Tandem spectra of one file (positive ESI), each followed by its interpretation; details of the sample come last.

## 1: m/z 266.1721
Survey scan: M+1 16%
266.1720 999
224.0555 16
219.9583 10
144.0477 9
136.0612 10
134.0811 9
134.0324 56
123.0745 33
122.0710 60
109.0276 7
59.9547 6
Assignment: Low-mass fragments fit 134.0811 C5H12NO3+. No formula scored well. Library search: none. It comes off at 152 s. CE 27.5.

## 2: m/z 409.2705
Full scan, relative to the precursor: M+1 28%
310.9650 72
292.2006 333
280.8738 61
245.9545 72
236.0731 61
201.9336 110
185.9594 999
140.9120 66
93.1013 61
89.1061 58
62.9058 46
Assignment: Composition C22H42KO4+; not identified further. Another ion of the same compound would help confirm this. Some main peaks are unassigned, so the spectrum may be mixed. It comes off at 162 s. CE 27.5.

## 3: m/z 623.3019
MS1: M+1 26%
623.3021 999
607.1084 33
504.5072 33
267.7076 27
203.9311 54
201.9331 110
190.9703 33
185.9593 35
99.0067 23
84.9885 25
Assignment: Composition C27H52KO13+; not identified further. Another ion of the same compound would help confirm this. It comes off at 132 s. CE 27.5.

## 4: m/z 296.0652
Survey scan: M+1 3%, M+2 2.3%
296.0657 321 precursor
236.9922 440 C5H11KO6P+ loss of C3H9N
104.1068 999 C5H14NO+ choline
86.0963 150 C5H12N+
Assignment: [M+K]+ of C8H20NO6P, probably Glycero-3-phosphocholine, C[N+](C)(C)CCOP(=O)([O-])OCC(O)CO. Likely class: Glycerophospholipids. It comes off at 137 s. CE 27.5.
Chance of each structure for C8H20NO6P [M+K]+: Glycero-3-phosphocholine, C[N+](C)(C)CCOP(=O)([O-])OCC(O)CO, p=0.87 | other, p=0.13

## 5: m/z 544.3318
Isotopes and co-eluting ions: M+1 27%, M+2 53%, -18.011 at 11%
289.1646 271 C14H25O6+
245.1380 263 C12H21O5+
201.9332 68
201.1119 999 C10H17O4+
170.0322 267
169.9854 152
148.0036 129
136.0617 121
133.0859 167 C6H13O3+
89.0596 181 C4H9O2+
Assignment: [M+NH4]+ of C24H46O12; best candidate, uncertain: O=C(CCCCCCC(=O)OCCOCCOCCOCCO)OCCOCCOCCOCCO. This scan alone may not settle the call. It comes off at 129 s. CE 27.5.
Chance of each structure for C24H46O12 [M+NH4]+: O=C(CCCCCCC(=O)OCCOCCOCCOCCO)OCCOCCOCCOCCO, p=0.56 | other, p=0.44

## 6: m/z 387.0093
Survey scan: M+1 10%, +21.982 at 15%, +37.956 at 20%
387.0076 151 precursor
250.9710 575 C5H9KO7P+
223.9713 124 C3H8KNO6P+
201.9332 326
199.0348 91 C7H7N2O5+
175.0018 608
157.9322 89
151.1321 85
134.9841 999
132.0767 117 C4H10N3O2+
129.0548 108 C6H9O3+
89.0599 97 C4H9O2+
87.0440 88 C4H7O2+
69.0478 70
Assignment: [M+K]+ of C10H13N4O8P; best candidate, uncertain: Inosine-5'-monophosphate, O=c1nc[nH]c2c1ncn2C1OC(COP(=O)(O)O)C(O)C1O. Likely class: Purine nucleotides. It comes off at 134 s. CE 27.5.
Chance of each structure for C10H13N4O8P [M+K]+: Inosine-5'-monophosphate, O=c1nc[nH]c2c1ncn2C1OC(COP(=O)(O)O)C(O)C1O, p=0.64 | other, p=0.36

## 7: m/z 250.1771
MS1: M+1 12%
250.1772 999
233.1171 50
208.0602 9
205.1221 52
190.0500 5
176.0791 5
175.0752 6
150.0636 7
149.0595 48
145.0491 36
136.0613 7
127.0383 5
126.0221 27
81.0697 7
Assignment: Low-mass fragments fit 136.0613 C5H6N5+, 81.0697 C6H9+. No formula scored well. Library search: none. It comes off at 174 s. CE 27.5.

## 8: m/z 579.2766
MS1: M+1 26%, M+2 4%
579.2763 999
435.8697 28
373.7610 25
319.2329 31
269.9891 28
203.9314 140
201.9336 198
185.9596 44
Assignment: Composition C25H48KO12+; not identified further. Another ion of the same compound would help confirm this. It comes off at 133 s. CE 27.5.

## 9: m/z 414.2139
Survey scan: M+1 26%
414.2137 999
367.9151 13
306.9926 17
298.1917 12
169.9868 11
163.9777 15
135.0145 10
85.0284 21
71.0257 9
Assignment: Composition C21H33KN3O3+; not identified further. Another ion of the same compound would help confirm this. It comes off at 194 s. CE 27.5.

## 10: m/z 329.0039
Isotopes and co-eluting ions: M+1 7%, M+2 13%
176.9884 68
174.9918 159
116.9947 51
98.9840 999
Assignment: Best ion formula, uncertain: C9H19Cl3O4P+. What was isolated is the M+2 isotope of that ion. It comes off at 193 s. CE 27.5.

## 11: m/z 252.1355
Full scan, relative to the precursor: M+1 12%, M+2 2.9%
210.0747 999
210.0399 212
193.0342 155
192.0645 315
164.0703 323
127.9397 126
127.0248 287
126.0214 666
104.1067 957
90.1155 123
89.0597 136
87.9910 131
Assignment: Low-mass fragments fit 104.1067 C5H14NO+, 89.0597 C4H9O2+. Often a marker: 104.1067 (choline); isomers are possible. No formula scored well. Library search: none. It comes off at 161 s. CE 27.5.

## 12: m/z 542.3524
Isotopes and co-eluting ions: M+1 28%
199.1326 999 C11H19O3+
136.0617 74
133.0860 61 C6H13O3+
89.0595 95 C4H9O2+
Assignment: Likely formula C25H48O11 ([M+NH4]+, ion C25H52NO11+). It comes off at 140 s. CE 27.5.

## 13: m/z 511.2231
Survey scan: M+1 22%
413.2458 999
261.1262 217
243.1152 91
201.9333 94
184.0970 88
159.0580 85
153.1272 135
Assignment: Precursor loses H3PO4 to 413.2458. Low-mass fragments fit 153.1272 C10H17O+. Ranked ion formulas (unconfirmed): C21H40N2O8PS+, score 0.46. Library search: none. It comes off at 176 s. CE 27.5.

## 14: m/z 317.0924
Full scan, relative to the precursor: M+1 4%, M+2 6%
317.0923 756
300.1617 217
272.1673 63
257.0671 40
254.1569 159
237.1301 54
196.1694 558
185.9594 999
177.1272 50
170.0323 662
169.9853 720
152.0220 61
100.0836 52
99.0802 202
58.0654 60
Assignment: Low-mass fragments fit 99.0802 C6H11O+, 58.0654 C3H8N+. No formula scored well. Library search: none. It comes off at 129 s. CE 27.5.

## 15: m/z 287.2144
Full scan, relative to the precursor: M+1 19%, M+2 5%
287.2145 887 precursor
270.1880 468 C15H28NOS+ loss of NH3
227.2112 47 C13H27N2O+ loss of C2H4S
210.1849 999 C13H24NO+ loss of C2H7NS
Assignment: Best ion formula, uncertain: C15H31N2OS+. It comes off at 162 s. CE 27.5.

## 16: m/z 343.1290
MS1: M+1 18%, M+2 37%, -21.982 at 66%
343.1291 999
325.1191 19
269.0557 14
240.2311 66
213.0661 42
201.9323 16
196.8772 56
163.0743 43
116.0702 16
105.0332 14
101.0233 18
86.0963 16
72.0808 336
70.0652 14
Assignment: Low-mass fragments fit 101.0233 C4H5O3+, 72.0808 C4H10N+. No formula scored well. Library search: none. It comes off at 132 s. CE 27.5.

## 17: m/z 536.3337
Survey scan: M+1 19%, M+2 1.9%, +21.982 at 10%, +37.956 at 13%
518.3253 61 C26H49NO7P+ loss of H2O
299.0611 147
184.0731 999
167.0552 52
104.1068 258 C5H14NO+
Assignment: Tentatively the lipid LPC 18:2;O (C26H50NO8P, [M+H]+). It comes off at 174 s. CE 27.5.

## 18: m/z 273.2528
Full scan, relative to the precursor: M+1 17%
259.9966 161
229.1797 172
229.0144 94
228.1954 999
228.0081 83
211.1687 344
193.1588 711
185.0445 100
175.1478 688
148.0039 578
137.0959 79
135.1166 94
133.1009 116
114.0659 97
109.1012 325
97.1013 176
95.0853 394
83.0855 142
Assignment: Precursor loses C2H7N to 228.1954. Low-mass fragments fit 97.1013 C7H13+, 83.0855 C6H11+. Ranked ion formulas (unconfirmed): C15H33N2O2+, score 0.12. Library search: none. It comes off at 172 s. CE 27.5.

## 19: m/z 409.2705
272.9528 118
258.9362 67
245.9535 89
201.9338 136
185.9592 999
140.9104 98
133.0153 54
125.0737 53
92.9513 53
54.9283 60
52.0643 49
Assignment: Composition C22H42KO4+; not identified further. Another ion of the same compound would help confirm this. The spectrum may be mixed. It comes off at 131 s. CE 27.5.

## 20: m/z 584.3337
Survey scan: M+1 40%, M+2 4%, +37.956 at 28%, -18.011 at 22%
184.0730 999
86.0962 46 C5H12N+
Assignment: Tentatively the lipid LPC 22:6;O (C30H50NO8P, [M+H]+). It comes off at 169 s. CE 27.5.

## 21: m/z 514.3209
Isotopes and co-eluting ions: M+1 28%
347.2057 53
303.1800 141
259.1531 145 C13H23O5+
215.1275 999 C11H19O4+
203.9306 80
201.9322 59
133.0858 69 C6H13O3+
89.0596 102 C4H9O2+
Assignment: Likely formula C23H44O11 ([M+NH4]+, ion C23H48NO11+). It comes off at 133 s. CE 27.5.
Chance of each structure for C23H44O11 [M+NH4]+: O=C(O)CCCCCCCC(=O)OCCOCCOCCOCCOCCOCCOCCO (in silico), p=0.15 | O=C(CCCCCCCC(=O)OCCOCCOCCOCCO)OCCOCCOCCO (in silico), p=0.07 | other, p=0.78

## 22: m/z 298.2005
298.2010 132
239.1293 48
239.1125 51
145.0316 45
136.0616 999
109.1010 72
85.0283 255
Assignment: Low-mass fragments fit 136.0616 C5H6N5+, 109.1010 C8H13+, 85.0283 C4H5O2+. Often a marker: 136.0616 (protonated adenine); isomers are possible. No formula scored well. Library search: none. The spectrum may be mixed. It comes off at 129 s. CE 27.5.

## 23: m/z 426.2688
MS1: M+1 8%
391.2331 77 C19H35O8+ loss of H2O + NH3
303.1797 80
259.1534 109
215.1273 999 C11H19O4+
170.0330 75
154.0584 53
132.0764 53
Assignment: Likely formula C19H36O9 ([M+NH4]+, ion C19H40NO9+). It comes off at 135 s. CE 27.5.
Chance of each structure for C19H36O9 [M+NH4]+: O=C(O)CCCCCCCC(=O)OCCOCCOCCOCCOCCO (in silico), p=0.16 | other, p=0.84

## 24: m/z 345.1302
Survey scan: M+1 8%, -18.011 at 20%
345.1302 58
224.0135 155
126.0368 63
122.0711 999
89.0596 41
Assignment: Low-mass fragments fit 122.0711 C6H8N3+. Ranked ion formulas (unconfirmed): C15H17N6O4+, score 0.31. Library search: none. It comes off at 135 s. CE 27.5.

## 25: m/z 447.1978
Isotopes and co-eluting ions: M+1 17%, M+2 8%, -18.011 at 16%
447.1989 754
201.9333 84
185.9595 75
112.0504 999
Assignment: Best ion formula, uncertain: C19H36KO9+. Another ion of the same compound would help confirm this. It comes off at 136 s. CE 27.5.

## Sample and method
Acquired on: Thermo Q Exactive Orbitrap
Study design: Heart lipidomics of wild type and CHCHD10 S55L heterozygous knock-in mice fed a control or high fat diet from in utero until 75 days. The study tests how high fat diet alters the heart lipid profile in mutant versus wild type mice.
Run details: run type: pooled QC; method: positive mode; treatment: Control Diet; sample source: Heart; material: Heart
Data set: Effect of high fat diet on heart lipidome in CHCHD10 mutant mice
